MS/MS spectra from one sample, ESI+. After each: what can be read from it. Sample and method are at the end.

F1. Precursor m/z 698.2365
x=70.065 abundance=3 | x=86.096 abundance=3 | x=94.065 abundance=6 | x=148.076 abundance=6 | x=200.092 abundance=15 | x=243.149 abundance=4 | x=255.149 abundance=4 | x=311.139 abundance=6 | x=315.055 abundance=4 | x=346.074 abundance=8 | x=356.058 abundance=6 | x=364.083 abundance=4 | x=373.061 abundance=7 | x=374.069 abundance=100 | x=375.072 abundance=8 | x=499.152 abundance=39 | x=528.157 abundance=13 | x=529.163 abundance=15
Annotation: Fragments with one fitting formula: 94.065 C6H8N+. RT 222 s.

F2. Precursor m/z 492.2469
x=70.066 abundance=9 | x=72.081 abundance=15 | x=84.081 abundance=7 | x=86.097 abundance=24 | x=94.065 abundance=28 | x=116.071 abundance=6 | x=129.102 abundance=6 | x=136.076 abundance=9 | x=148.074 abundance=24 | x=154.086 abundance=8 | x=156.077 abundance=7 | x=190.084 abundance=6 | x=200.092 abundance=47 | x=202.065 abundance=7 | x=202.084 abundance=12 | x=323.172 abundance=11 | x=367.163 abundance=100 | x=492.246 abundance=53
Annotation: Fragments with one fitting formula: 156.077 C6H10N3O2+, 154.086 C8H12NO2+, 136.076 C8H10NO+, 129.102 C6H13N2O+, 116.071 C5H10NO2+, 94.065 C6H8N+, 86.097 C5H12N+, 84.081 C5H10N+, 72.081 C4H10N+, 70.066 C4H8N+. Often a marker: 86.097 (leucine or isoleucine immonium); isomers are possible. Candidate ion formulas, none certain: C26H35N3NaO5+, score 0.09. RT 223 s.

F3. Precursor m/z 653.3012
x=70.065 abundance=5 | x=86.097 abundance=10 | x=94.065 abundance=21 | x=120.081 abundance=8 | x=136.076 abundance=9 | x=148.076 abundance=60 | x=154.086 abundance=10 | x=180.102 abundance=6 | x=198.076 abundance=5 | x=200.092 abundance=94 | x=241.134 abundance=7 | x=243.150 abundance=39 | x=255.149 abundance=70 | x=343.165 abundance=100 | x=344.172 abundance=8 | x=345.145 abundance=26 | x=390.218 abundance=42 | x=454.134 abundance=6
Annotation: Fragments with one fitting formula: 154.086 C8H12NO2+, 136.076 C8H10NO+, 120.081 C8H10N+, 94.065 C6H8N+, 86.097 C5H12N+, 70.065 C4H8N+. RT 223 s.

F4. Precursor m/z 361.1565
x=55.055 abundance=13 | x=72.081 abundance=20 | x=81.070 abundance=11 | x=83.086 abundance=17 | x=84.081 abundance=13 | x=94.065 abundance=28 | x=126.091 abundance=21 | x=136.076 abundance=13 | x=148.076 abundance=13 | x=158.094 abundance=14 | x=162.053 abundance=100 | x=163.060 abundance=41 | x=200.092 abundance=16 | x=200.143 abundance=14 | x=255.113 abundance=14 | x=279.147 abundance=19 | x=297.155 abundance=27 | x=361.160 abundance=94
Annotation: Fragments with one fitting formula: 163.060 C6H11O5+, 136.076 C8H10NO+, 126.091 C7H12NO+, 94.065 C6H8N+, 84.081 C5H10N+, 83.086 C6H11+, 81.070 C6H9+, 72.081 C4H10N+. Often a marker: 163.060 (hexose oxonium); isomers are possible. RT 225 s.

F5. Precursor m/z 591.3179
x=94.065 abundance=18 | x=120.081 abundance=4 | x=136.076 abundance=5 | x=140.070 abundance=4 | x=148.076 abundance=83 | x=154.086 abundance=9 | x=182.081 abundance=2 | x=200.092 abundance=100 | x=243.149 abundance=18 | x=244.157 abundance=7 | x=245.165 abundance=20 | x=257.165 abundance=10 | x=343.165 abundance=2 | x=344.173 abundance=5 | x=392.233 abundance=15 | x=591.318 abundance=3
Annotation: Ion C33H43N4O6+, likely [M+H]+ of C33H42N4O6; structure open. (p = 0.71). RT 226 s.
Annotated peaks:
m/z 591.318 C33H43N4O6+ precursor
m/z 392.233 C24H30N3O2+
m/z 257.165 C16H21N2O+
m/z 245.165 C15H21N2O+
m/z 243.149 C15H19N2O+
m/z 200.092 C9H14NO4+
m/z 154.086 C8H12NO2+
m/z 148.076 C9H10NO+
m/z 136.076 C8H10NO+
m/z 94.065 C6H8N+

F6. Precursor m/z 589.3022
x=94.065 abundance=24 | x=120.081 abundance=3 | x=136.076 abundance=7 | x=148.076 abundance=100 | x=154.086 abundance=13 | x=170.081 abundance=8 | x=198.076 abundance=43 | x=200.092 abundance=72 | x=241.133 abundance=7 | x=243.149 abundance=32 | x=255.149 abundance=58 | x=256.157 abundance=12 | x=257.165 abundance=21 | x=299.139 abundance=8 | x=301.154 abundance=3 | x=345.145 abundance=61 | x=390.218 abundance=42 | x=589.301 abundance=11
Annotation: [M+H]+ of C33H40N4O6; a weak lead is C=CC1=C(C)C(=O)NC1Cc1[nH]c(Cc2[nH]c3c(c2C)C(=O)CC3=C2NC(C(=O)O)C(C)C2CCC(=O)O)c(CC)c1C or something close to it. (p = 0.51). RT 226 s.
Chance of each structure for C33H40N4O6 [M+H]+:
C=CC1=C(C)C(=O)NC1Cc1[nH]c(Cc2[nH]c3c(c2C)C(=O)CC3=C2NC(C(=O)O)C(C)C2CCC(=O)O)c(CC)c1C 0.22
C=CC1=C(C)C(=O)NC1Cc1[nH]c(Cc2[nH]c3c(c2C)C(=O)CC3=C2NC(CC(=O)O)C(C)C2CC(=O)O)c(CC)c1C 0.04
not listed 0.74
Annotated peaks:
m/z 589.301 C33H41N4O6+ precursor
m/z 390.218 C24H28N3O2+
m/z 345.145 C18H21N2O5+
m/z 299.139 C17H19N2O3+
m/z 257.165 C16H21N2O+
m/z 256.157 C16H20N2O+•
m/z 255.149 C16H19N2O+
m/z 243.149 C15H19N2O+
m/z 241.133 C15H17N2O+
m/z 200.092 C9H14NO4+
m/z 198.076 C9H12NO4+
m/z 170.081 C8H12NO3+
m/z 154.086 C8H12NO2+
m/z 148.076 C9H10NO+
m/z 136.076 C8H10NO+
m/z 94.065 C6H8N+

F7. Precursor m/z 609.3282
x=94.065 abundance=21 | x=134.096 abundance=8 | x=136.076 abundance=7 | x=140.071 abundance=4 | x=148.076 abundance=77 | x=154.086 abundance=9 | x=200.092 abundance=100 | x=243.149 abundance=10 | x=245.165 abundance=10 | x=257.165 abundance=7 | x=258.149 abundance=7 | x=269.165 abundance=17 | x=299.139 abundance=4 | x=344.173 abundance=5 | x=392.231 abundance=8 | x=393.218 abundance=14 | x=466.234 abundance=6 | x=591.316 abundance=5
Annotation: Ion C33H45N4O7+, likely [M+H]+ of C33H44N4O7; structure open. Likely class: Tetrapyrroles and derivatives. A better scan would help confirm this. (p = 0.89). RT 226 s.
Annotated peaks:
m/z 591.316 C33H43N4O6+ (loss of H2O)
m/z 466.234 C26H32N3O5+
m/z 393.218 C24H29N2O3+
m/z 299.139 C17H19N2O3+
m/z 269.165 C17H21N2O+
m/z 258.149 C16H20NO2+
m/z 257.165 C16H21N2O+
m/z 245.165 C15H21N2O+
m/z 243.149 C15H19N2O+
m/z 200.092 C9H14NO4+
m/z 154.086 C8H12NO2+
m/z 148.076 C9H10NO+
m/z 140.071 C7H10NO2+
m/z 136.076 C8H10NO+
m/z 134.096 C9H12N+
m/z 94.065 C6H8N+

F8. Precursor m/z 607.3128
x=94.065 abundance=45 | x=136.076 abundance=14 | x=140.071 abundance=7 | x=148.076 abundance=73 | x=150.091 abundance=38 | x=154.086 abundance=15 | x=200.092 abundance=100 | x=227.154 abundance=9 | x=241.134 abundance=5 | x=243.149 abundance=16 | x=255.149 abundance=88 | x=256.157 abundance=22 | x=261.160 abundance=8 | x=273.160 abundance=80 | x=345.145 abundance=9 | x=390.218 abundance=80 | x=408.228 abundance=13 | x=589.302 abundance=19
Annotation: [M+H]+ of C33H42N4O7; a weak lead is C=CC1=C(C)C(Cc2[nH]c(Cc3[nH]c(C=C4NC(=O)C(C)C4CC)c(C)c3CC(O)C(=O)O)c(CCC(=O)O)c2C)NC1=O or something close to it. (p = 0.52). RT 227 s.
Annotated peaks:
m/z 589.302 C33H41N4O6+ (loss of H2O)
m/z 408.228 C24H30N3O3+
m/z 390.218 C24H28N3O2+
m/z 345.145 C18H21N2O5+
m/z 273.160 C16H21N2O2+
m/z 261.160 C15H21N2O2+
m/z 256.157 C16H20N2O+•
m/z 255.149 C16H19N2O+
m/z 243.149 C15H19N2O+
m/z 241.134 C15H17N2O+
m/z 227.154 C15H19N2+
m/z 200.092 C9H14NO4+
m/z 154.086 C8H12NO2+
m/z 150.091 C9H12NO+
m/z 148.076 C9H10NO+
m/z 140.071 C7H10NO2+
m/z 136.076 C8H10NO+
m/z 94.065 C6H8N+

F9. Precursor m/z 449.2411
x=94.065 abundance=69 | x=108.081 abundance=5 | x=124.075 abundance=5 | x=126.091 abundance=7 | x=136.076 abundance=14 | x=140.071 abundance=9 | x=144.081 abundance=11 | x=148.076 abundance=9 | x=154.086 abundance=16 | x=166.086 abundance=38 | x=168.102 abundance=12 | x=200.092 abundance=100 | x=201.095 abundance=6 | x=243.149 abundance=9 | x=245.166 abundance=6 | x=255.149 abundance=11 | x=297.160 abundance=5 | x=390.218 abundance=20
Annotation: Fragments with one fitting formula: 166.086 C9H12NO2+, 154.086 C8H12NO2+, 144.081 C10H10N+, 140.071 C7H10NO2+, 136.076 C8H10NO+, 126.091 C7H12NO+, 108.081 C7H10N+, 94.065 C6H8N+. Candidate ion formulas, none certain: C25H34N2NaO4+, score 0.10. RT 227 s.

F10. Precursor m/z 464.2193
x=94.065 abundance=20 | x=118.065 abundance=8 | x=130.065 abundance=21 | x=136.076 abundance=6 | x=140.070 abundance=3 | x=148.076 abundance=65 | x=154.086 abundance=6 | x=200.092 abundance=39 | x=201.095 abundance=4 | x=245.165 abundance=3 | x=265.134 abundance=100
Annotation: Fragments with one fitting formula: 154.086 C8H12NO2+, 136.076 C8H10NO+, 130.065 C9H8N+, 118.065 C8H8N+, 94.065 C6H8N+. Often a marker: 130.065 (indole methylene); isomers are possible. RT 228 s.

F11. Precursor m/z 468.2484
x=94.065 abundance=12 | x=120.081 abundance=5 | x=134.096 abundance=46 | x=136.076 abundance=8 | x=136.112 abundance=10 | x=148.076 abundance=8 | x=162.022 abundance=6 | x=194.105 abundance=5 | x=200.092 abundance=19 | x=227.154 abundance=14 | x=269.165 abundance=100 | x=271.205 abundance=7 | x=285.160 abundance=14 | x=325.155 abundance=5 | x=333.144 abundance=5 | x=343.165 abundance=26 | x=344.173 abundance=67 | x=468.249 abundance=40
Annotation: Tentative composition C26H34N3O5+. (p = 0.53). RT 229 s.
Annotated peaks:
m/z 468.249 C26H34N3O5+ precursor
m/z 344.173 C19H24N2O4+•
m/z 343.165 C19H23N2O4+
m/z 333.144 C17H21N2O5+
m/z 325.155 C19H21N2O3+
m/z 285.160 C17H21N2O2+
m/z 271.205 C19H27O+
m/z 269.165 C17H21N2O+
m/z 227.154 C15H19N2+
m/z 200.092 C9H14NO4+
m/z 148.076 C9H10NO+
m/z 136.112 C9H14N+
m/z 136.076 C8H10NO+
m/z 134.096 C9H12N+
m/z 120.081 C8H10N+
m/z 94.065 C6H8N+

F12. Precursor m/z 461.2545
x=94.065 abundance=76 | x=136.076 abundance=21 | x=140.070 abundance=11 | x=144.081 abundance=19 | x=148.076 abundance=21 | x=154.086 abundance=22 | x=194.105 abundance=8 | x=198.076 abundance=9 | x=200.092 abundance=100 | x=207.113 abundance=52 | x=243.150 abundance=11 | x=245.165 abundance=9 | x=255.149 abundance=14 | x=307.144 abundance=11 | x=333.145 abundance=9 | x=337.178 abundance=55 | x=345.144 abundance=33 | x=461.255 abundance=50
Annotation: Tentative composition C26H37O7+. A better scan would help confirm this. Some main peaks are unassigned, so the spectrum may be mixed. RT 230 s.

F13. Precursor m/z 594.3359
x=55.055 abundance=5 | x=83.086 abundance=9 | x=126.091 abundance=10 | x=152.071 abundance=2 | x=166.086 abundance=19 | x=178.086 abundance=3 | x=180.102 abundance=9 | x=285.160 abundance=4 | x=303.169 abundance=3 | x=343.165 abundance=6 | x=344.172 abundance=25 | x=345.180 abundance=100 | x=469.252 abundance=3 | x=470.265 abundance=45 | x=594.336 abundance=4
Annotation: Fragments with one fitting formula: 166.086 C9H12NO2+, 126.091 C7H12NO+, 83.086 C6H11+. RT 230 s.

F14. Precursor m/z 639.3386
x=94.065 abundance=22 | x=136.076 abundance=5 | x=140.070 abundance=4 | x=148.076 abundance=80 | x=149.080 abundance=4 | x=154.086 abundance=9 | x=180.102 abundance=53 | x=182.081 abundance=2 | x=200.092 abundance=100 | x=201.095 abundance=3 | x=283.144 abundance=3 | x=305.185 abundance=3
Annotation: Tentative composition C34H47N4O8+. A better scan would help confirm this. (p = 0.84). RT 230 s.
Annotated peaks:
m/z 200.092 C9H14NO4+
m/z 180.102 C10H14NO2+
m/z 154.086 C8H12NO2+
m/z 148.076 C9H10NO+
m/z 140.070 C7H10NO2+
m/z 136.076 C8H10NO+
m/z 94.065 C6H8N+

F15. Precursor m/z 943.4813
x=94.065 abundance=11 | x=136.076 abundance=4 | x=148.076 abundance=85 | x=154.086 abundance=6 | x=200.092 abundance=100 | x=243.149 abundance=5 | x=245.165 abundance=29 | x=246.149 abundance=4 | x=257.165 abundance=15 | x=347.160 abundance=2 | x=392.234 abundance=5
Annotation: Fragments with one fitting formula: 154.086 C8H12NO2+, 94.065 C6H8N+. RT 232 s.

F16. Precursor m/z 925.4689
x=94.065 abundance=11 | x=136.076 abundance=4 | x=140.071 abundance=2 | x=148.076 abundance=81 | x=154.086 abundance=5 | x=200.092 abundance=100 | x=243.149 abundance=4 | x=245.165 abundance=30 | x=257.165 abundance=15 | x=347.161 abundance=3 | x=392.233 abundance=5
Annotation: Fragments with one fitting formula: 154.086 C8H12NO2+, 94.065 C6H8N+. RT 232 s.

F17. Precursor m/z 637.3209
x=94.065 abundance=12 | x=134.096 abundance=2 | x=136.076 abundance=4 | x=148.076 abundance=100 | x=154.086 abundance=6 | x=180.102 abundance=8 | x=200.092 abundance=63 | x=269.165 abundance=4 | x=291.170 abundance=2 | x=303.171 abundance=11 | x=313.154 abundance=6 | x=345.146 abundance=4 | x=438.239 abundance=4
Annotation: Fragments with one fitting formula: 154.086 C8H12NO2+, 94.065 C6H8N+. RT 232 s.

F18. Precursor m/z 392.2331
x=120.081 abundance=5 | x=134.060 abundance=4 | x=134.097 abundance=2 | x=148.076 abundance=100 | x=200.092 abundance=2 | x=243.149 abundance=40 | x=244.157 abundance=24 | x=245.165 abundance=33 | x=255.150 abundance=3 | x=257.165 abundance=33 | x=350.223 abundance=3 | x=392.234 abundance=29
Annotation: Candidate ion formulas, none certain: C24H30N3O2+, score 0.74. Top candidate: [M+H]+ of C24H29N3O2. Assuming C24H30N3O2+: assigned ions: 257.165 C16H21N2O+, 245.165 C15H21N2O+, 243.149 C15H19N2O+, 148.076 C9H10NO+, 120.081 C8H10N+. RT 232 s.

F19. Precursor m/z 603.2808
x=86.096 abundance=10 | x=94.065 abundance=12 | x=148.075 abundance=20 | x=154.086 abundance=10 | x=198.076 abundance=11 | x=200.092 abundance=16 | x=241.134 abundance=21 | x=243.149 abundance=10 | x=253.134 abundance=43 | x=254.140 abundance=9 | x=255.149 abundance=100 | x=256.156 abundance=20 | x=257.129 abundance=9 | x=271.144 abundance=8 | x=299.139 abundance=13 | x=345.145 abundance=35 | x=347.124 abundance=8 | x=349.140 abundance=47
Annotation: Fragments with one fitting formula: 154.086 C8H12NO2+, 94.065 C6H8N+, 86.096 C5H12N+. RT 233 s.

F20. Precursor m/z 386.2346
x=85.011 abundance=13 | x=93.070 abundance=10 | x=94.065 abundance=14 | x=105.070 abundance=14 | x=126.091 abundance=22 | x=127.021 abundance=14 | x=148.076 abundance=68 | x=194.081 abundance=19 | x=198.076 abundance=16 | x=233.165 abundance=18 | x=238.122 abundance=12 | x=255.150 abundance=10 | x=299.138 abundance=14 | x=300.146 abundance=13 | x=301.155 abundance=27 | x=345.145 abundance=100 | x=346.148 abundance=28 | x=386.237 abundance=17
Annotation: Fragments with one fitting formula: 126.091 C7H12NO+, 105.070 C8H9+, 94.065 C6H8N+, 93.070 C7H9+. RT 234 s.

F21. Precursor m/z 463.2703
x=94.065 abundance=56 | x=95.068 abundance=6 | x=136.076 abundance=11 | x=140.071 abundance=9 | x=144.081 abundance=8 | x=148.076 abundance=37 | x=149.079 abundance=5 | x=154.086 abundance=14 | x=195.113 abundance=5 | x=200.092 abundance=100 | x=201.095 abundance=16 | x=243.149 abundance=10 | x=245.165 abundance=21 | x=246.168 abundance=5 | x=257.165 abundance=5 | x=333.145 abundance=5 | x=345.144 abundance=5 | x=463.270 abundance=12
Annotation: Fragments with one fitting formula: 154.086 C8H12NO2+, 144.081 C10H10N+, 140.071 C7H10NO2+, 136.076 C8H10NO+, 94.065 C6H8N+. RT 235 s.

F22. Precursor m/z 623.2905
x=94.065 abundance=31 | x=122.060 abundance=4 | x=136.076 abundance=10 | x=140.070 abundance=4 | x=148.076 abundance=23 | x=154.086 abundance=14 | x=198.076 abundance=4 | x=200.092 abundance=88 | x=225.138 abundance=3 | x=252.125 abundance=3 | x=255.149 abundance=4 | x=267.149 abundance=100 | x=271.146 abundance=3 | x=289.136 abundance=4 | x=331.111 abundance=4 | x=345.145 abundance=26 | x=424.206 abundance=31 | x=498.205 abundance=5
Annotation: Fragments with one fitting formula: 154.086 C8H12NO2+, 136.076 C8H10NO+, 94.065 C6H8N+. RT 235 s.

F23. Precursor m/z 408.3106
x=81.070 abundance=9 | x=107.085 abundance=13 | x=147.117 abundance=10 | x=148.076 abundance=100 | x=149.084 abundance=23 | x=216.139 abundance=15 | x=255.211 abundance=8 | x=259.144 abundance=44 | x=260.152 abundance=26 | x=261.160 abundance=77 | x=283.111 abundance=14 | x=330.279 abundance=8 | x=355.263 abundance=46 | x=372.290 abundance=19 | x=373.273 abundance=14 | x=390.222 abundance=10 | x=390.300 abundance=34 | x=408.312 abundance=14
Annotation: Tentative composition C24H42NO4+. (p = 0.62). RT 235 s.
Annotated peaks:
m/z 408.312 C24H42NO4+ precursor
m/z 390.300 C24H40NO3+ (loss of H2O)
m/z 373.273 C24H37O3+ (loss of H2O + NH3)
m/z 372.290 C24H38NO2+ (loss of 2 H2O)
m/z 355.263 C24H35O2+ (loss of 2 H2O + NH3)
m/z 330.279 C22H36NO+ (loss of C2H6O3)
m/z 216.139 C14H18NO+
m/z 149.084 C9H11NO+•
m/z 148.076 C9H10NO+
m/z 147.117 C11H15+
m/z 107.085 C8H11+
m/z 81.070 C6H9+

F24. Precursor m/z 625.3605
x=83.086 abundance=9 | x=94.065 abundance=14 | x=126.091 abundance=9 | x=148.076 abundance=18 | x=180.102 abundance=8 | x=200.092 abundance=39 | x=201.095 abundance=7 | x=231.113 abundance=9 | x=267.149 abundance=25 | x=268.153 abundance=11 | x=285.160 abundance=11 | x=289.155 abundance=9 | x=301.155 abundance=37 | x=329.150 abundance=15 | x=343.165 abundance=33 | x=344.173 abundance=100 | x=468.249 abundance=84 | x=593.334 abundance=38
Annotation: Ion C34H49N4O7+, likely [M+H]+ of C34H48N4O7; structure open. Likely class: Tetrapyrroles and derivatives. A better scan would help confirm this. (p = 0.90). RT 235 s.
Annotated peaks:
m/z 593.334 C33H45N4O6+ (loss of CH4O)
m/z 468.249 C26H34N3O5+
m/z 344.173 C19H24N2O4+•
m/z 343.165 C19H23N2O4+
m/z 329.150 C18H21N2O4+
m/z 301.155 C17H21N2O3+
m/z 289.155 C16H21N2O3+
m/z 285.160 C17H21N2O2+
m/z 267.149 C17H19N2O+
m/z 231.113 C13H15N2O2+
m/z 200.092 C9H14NO4+
m/z 180.102 C10H14NO2+
m/z 148.076 C9H10NO+
m/z 126.091 C7H12NO+
m/z 94.065 C6H8N+
m/z 83.086 C6H11+

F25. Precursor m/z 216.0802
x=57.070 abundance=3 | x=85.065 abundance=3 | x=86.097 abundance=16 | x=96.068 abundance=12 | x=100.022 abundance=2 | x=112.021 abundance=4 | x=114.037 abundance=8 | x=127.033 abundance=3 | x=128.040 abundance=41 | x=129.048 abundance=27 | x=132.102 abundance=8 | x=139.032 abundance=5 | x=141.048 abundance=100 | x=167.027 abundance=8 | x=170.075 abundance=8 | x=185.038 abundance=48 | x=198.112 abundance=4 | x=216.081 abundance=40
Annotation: [M+H]+ of C8H13N3O2S; best candidate, uncertain: Ovothiol B, CNC(Cc1c(S)ncn1C)C(=O)O. (p = 0.55). RT 236 s.
Chance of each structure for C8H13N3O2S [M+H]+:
Ovothiol B, CNC(Cc1c(S)ncn1C)C(=O)O 0.55
not listed 0.45
Annotated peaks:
m/z 216.081 C8H14N3O2S+ precursor
m/z 185.038 C7H9N2O2S+ (loss of CH5N)
m/z 170.075 C7H12N3S+ (loss of CH2O2)
m/z 167.027 C7H7N2OS+ (loss of CH7NO)
m/z 141.048 C6H9N2S+ (loss of C2H5NO2)
m/z 139.032 C6H7N2S+ (loss of C2H7NO2)
m/z 129.048 C5H9N2S+ (loss of C3H5NO2)
m/z 114.037 C5H8NS+
m/z 86.097 C5H12N+

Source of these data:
Source given for the study: environmental samples
MS platform: Q Exactive
This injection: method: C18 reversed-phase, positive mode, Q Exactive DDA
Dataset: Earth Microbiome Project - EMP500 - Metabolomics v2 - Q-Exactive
